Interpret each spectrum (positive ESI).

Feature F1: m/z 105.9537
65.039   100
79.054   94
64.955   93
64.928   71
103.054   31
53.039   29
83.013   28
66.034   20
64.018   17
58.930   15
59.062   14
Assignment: Unassigned. tR 5.5 min.

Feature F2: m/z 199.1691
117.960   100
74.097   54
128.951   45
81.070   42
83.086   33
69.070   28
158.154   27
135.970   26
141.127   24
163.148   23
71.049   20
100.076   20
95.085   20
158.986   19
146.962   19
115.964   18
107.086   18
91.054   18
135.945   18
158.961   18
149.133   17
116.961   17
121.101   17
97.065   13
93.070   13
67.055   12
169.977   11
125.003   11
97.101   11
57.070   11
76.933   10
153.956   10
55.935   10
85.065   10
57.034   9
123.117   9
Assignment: Ion C12H23O2+, likely [M+H]+ of C12H22O2; structure open. Some main peaks are unassigned, so the spectrum may be mixed. tR 5.4 min.

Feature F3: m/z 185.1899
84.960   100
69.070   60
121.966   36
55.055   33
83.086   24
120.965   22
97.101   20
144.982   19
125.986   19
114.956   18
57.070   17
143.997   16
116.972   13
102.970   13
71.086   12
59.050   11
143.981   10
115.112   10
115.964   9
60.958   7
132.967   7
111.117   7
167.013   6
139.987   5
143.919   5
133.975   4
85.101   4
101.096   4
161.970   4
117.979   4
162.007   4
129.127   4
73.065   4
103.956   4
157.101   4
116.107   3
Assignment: Tentative composition C12H25O+. Some main peaks are unassigned, so the spectrum may be mixed. tR 5.4 min.

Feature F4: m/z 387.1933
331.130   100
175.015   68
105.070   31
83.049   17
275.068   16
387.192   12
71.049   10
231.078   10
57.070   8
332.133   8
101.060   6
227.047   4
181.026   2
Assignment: Ranked ion formulas (unconfirmed): C19H32O6P+ (90% of fragment height). Mass differences fit C4H8 to 331.130. By mass alone: 105.070 C8H9+, 101.060 C5H9O2+, 83.049 C5H7O+, 71.049 C4H7O+, 57.070 C4H9+. tR 5.5 min.

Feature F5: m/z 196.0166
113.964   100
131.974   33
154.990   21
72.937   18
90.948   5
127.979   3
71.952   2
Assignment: Reads as inorganic or metal-containing ion. Confidence 0.80. tR 5.5 min.

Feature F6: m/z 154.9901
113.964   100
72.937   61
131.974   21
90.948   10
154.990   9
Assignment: Reads as inorganic or metal-containing ion. Confidence 0.80. tR 5.5 min.

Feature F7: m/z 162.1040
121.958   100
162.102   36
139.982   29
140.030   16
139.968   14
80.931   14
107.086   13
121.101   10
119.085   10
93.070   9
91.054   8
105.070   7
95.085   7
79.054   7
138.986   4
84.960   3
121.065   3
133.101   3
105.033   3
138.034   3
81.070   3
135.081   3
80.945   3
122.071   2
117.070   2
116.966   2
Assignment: By mass alone: 121.101 C9H13+, 119.085 C9H11+, 107.086 C8H11+, 105.070 C8H9+, 95.085 C7H11+, 93.070 C7H9+, 91.054 C7H7+, 79.054 C6H7+. tR 5.4 min.

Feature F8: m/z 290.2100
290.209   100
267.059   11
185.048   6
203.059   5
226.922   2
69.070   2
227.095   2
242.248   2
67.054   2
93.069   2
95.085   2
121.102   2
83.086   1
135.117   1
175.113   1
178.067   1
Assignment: By mass alone: 135.117 C10H15+, 121.102 C9H13+, 95.085 C7H11+, 93.069 C7H9+, 83.086 C6H11+, 69.070 C5H9+, 67.054 C5H7+. tR 5.4 min.

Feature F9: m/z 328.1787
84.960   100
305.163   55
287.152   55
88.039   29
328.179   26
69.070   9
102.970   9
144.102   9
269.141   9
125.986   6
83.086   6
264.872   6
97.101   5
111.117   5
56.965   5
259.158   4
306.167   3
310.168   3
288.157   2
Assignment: By mass alone: 144.102 C7H14NO2+, 111.117 C8H15+, 97.101 C7H13+, 88.039 C3H6NO2+, 83.086 C6H11+, 69.070 C5H9+. tR 5.4 min.

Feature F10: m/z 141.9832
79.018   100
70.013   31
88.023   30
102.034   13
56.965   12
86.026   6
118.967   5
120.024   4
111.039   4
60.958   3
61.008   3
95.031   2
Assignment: By mass alone: 79.018 C5H3O+. tR 5.5 min.

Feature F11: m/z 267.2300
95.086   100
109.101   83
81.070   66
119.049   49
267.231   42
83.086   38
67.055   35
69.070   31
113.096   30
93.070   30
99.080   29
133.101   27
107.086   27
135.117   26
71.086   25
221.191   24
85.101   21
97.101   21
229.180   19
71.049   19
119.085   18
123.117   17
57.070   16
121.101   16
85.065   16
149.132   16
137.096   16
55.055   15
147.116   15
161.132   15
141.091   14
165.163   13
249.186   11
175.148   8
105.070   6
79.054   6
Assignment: By mass alone: 165.163 C12H21+, 149.132 C11H17+, 141.091 C8H13O2+, 135.117 C10H15+, 123.117 C9H15+, 121.101 C9H13+, 113.096 C7H13O+, 109.101 C8H13+, 107.086 C8H11+, 99.080 C6H11O+, 97.101 C7H13+, 95.086 C7H11+, 93.070 C7H9+, 85.101 C6H13+, 85.065 C5H9O+, 83.086 C6H11+, 81.070 C6H9+, 79.054 C6H7+, 71.086 C5H11+, 67.055 C5H7+, 57.070 C4H9+, 55.055 C4H7+. tR 5.5 min.

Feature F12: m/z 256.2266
95.085   100 [C7H11+]
140.068   70
69.070   67 [C5H9+]
81.070   67 [C6H9+]
97.101   66 [C7H13+]
109.101   47 [C8H13+]
83.086   44 [C6H11+]
121.101   33 [C9H13+]
203.179   29 [C15H23+ (loss of 2 H2O + NH3)]
67.055   25 [C5H7+]
123.117   25 [C9H15+]
133.101   24 [C10H13+]
55.055   24 [C4H7+]
221.189   21 [C15H25O+ (loss of H2O + NH3)]
111.116   20 [C8H15+]
107.085   19 [C8H11+]
57.070   18 [C4H9+]
256.226   17 [C15H30NO2+ precursor]
119.085   17 [C9H11+]
147.117   16
93.070   15 [C7H9+]
161.132   15 [C12H17+ (loss of C3H13NO2)]
135.117   15 [C10H15+]
232.928   10
165.127   10
71.086   9 [C5H11+]
79.054   9 [C6H7+]
97.065   9 [C6H9O+]
139.112   8 [C9H15O+]
151.111   8
111.080   7 [C7H11O+]
137.133   7 [C10H17+]
84.960   7
239.201   7 [C15H27O2+ (loss of NH3)]
240.096   6
125.096   6 [C8H13O+]
Assignment: Ion C15H30NO2+, likely [M+NH4]+ of C15H26O2; structure open. Confidence 0.88. tR 5.5 min.

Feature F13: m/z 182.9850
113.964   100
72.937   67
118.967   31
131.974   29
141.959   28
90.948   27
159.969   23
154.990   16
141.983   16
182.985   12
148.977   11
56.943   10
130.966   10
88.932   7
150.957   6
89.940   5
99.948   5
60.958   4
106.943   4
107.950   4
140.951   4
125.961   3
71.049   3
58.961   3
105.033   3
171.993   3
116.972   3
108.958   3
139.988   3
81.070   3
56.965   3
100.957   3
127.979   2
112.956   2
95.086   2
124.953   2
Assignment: Reads as inorganic or metal-containing ion. Confidence 0.80. tR 5.5 min.

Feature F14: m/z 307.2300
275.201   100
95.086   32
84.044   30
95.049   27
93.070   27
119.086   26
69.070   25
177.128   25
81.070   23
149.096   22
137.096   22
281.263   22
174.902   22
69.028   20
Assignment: By mass alone: 95.086 C7H11+, 95.049 C6H7O+, 93.070 C7H9+, 84.044 C4H6NO+, 81.070 C6H9+, 69.070 C5H9+. tR 5.4 min.

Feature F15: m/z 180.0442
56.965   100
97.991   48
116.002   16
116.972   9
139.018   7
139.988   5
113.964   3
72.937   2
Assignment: Likely calcium adduct ion: CaC6H10N3O+. Confidence 0.94. tR 5.5 min.

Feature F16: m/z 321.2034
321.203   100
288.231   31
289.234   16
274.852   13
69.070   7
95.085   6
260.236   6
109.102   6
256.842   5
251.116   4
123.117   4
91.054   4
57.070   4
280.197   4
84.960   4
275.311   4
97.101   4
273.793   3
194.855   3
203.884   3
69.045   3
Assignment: Tentative composition C17H30NaO4+. Another ion of the same compound would help confirm this. tR 5.4 min.

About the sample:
Organism: Mus musculus
Instrument: Q Exactive
Study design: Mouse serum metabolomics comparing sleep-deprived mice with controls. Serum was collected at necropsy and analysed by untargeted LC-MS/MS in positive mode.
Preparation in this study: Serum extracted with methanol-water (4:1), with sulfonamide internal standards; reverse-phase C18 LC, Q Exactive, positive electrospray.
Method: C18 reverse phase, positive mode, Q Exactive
Treatment: sleep deprivation
Strain: C57BL/6N
Material: serum
Extract: methanol-water (4:1)
Title: ONR Primary - plasma
